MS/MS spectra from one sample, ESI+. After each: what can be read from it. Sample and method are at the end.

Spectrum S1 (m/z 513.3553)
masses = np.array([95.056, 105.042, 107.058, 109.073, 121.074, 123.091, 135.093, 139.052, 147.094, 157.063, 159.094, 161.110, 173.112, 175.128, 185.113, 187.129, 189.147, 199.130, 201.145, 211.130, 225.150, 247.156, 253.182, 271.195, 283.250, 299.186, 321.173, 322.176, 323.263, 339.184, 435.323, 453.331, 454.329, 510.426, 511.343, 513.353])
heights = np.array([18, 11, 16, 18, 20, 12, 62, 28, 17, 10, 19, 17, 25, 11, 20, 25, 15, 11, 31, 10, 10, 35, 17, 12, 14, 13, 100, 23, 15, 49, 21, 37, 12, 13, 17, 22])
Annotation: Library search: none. Formula: undetermined. Losses from the precursor: C2H4O2 to 453.331. Fragments with one fitting formula: 123.091 C7H11N2+. It comes off at 6.7 min.

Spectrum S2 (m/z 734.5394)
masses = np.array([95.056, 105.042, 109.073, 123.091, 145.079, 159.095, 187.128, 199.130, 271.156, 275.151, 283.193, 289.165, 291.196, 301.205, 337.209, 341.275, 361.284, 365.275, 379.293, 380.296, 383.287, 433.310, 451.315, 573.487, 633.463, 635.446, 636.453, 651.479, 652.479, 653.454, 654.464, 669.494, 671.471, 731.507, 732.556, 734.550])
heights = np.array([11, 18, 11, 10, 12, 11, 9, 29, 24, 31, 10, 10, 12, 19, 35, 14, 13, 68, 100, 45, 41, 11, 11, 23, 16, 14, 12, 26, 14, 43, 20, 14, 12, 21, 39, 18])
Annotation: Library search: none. Formula: undetermined. Fragments with one fitting formula: 123.091 C7H11N2+. It comes off at 6.7 min.

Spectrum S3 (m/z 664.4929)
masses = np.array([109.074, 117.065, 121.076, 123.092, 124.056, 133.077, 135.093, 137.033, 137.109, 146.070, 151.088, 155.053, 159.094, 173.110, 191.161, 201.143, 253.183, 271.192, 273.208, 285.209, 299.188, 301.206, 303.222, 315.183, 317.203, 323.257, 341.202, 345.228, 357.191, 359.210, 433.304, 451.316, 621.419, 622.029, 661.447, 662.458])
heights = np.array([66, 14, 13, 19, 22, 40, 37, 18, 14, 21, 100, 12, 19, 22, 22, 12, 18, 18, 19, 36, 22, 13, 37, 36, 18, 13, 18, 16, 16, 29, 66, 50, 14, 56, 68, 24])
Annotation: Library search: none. Formula: undetermined. Fragments with one fitting formula: 123.092 C7H11N2+, 121.076 C7H9N2+. It comes off at 6.7 min.

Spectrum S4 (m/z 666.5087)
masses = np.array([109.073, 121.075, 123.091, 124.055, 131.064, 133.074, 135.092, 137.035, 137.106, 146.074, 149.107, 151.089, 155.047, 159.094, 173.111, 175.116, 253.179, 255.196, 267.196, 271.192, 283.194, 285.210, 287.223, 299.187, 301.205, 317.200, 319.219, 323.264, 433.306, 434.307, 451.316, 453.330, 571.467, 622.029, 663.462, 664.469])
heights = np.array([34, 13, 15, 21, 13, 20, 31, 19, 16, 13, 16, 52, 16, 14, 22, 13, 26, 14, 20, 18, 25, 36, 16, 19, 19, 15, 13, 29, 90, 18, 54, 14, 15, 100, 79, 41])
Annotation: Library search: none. Formula: undetermined. Fragments with one fitting formula: 149.107 C9H13N2+, 123.091 C7H11N2+, 121.075 C7H9N2+. It comes off at 6.7 min.

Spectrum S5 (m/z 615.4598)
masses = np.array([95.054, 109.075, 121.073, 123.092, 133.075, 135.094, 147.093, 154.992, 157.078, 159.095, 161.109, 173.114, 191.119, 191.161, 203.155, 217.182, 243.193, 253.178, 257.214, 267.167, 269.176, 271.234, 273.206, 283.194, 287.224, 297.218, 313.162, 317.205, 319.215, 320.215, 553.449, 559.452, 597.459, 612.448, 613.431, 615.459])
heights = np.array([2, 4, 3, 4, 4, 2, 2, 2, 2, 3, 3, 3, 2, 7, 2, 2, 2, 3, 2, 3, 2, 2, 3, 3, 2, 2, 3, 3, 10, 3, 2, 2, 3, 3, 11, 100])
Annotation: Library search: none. Formula: undetermined. Fragments with one fitting formula: 123.092 C7H11N2+. It comes off at 6.8 min.

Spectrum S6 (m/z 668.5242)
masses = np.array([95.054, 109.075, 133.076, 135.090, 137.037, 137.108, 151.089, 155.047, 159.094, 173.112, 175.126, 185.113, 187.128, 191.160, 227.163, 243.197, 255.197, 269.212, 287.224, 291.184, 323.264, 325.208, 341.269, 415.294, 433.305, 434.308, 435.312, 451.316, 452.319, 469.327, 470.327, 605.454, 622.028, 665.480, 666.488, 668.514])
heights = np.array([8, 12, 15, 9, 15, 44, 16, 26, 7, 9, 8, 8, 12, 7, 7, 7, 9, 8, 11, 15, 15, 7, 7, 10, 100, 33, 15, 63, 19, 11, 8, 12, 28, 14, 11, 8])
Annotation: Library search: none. Formula: undetermined. Fragments with one fitting formula: 137.108 C8H13N2+. It comes off at 6.8 min.

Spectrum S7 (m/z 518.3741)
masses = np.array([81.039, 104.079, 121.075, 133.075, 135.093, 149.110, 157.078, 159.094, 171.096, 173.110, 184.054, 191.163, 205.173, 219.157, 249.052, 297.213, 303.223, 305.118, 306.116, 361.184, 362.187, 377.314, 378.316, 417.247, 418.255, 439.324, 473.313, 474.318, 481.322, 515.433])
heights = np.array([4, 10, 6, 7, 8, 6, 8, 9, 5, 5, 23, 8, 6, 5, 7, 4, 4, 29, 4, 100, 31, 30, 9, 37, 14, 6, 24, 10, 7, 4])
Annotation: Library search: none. Formula: undetermined. Losses from the precursor: C2H7N to 473.313. It comes off at 6.8 min.

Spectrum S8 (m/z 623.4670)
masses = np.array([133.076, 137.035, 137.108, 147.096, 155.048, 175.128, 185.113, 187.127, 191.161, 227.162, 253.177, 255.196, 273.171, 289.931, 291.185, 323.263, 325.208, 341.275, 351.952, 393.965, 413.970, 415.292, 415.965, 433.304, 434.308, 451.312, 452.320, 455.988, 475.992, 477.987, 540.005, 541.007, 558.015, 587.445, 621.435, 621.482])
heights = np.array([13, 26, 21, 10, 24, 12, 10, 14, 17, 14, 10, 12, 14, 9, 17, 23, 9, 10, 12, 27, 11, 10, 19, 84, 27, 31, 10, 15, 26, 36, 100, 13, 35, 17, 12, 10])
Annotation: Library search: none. Formula: undetermined. Losses from the precursor: 2 H2O to 587.445. Fragments with one fitting formula: 137.108 C8H13N2+. It comes off at 6.8 min.

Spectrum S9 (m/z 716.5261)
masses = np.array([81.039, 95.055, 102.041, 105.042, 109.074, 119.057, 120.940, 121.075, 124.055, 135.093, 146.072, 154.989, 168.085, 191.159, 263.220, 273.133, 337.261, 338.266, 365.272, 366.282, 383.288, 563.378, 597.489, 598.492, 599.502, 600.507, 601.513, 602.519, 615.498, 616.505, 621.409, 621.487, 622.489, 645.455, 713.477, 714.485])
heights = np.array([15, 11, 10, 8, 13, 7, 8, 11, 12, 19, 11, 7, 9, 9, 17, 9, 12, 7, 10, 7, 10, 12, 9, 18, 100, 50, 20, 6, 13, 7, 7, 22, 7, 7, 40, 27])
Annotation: The ion is C39H75NO8P+. This scan alone may not settle the call. It comes off at 6.8 min.

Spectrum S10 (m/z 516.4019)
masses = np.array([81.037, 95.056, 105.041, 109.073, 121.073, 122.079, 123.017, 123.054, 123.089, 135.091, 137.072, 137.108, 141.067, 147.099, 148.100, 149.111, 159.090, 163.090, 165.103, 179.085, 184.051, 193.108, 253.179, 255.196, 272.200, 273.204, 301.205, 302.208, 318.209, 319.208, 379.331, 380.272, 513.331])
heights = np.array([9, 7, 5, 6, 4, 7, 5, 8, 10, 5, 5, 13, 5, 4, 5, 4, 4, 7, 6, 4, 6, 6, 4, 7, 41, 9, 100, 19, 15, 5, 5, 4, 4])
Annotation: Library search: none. Formula: undetermined. Fragments with one fitting formula: 165.103 C9H13N2O+, 135.091 C8H11N2+. It comes off at 7.0 min.

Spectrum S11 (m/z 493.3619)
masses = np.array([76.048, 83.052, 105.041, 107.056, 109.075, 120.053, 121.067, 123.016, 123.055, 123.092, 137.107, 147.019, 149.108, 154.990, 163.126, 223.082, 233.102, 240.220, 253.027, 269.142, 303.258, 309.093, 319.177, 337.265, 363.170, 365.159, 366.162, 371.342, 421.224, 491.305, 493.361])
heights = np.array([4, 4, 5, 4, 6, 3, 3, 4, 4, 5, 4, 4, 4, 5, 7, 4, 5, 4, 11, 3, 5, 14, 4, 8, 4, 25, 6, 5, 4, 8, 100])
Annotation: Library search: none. Formula: undetermined. Fragments with one fitting formula: 137.107 C8H13N2+, 123.092 C7H11N2+. It comes off at 7.2 min.

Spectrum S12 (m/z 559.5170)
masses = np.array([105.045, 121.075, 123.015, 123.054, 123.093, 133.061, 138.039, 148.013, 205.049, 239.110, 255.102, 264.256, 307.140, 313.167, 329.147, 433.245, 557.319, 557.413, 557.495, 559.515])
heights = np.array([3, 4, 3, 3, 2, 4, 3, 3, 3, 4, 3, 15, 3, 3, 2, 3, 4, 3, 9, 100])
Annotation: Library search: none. Formula: undetermined. Fragments with one fitting formula: 121.075 C7H9N2+, 105.045 C6H5N2+. It comes off at 7.7 min.

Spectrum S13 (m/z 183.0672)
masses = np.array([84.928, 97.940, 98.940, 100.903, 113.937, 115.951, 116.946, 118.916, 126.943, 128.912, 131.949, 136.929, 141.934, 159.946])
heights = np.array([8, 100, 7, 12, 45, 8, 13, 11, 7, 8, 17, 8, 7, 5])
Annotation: Reads as inorganic or metal-containing ion. It comes off at 9.7 min.

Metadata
Species: Agaricus albolutescens
Acquired on: impact HD
Study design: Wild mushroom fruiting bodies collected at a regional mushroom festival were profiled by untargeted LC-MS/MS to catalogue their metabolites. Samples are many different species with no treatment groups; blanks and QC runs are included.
Extract: methanol
Material: mushroom fruiting body tissue
Setting: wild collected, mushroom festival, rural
Project: Mount Pisgah Mushrooms 2019 Samples
Repository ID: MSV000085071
